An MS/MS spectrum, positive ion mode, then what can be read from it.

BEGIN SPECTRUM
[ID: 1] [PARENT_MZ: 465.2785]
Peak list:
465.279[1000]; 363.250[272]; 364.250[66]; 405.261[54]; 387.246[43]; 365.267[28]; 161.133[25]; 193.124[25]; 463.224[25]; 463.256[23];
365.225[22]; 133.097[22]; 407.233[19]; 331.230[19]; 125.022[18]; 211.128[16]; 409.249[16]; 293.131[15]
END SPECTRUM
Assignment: Candidate ion formulas, none certain: C25H41N2O4S+ (score 0.10, explains 91%). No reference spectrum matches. Eluted at 343 s.

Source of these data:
Source given for the study: food metagenome
Acquired on: maXis
Study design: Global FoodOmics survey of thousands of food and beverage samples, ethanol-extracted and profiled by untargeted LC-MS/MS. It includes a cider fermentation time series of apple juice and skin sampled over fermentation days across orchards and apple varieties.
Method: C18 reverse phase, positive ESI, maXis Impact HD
Material: food
Extract: ethanol-water
Title: GFOP - Food - Plate1-26;28
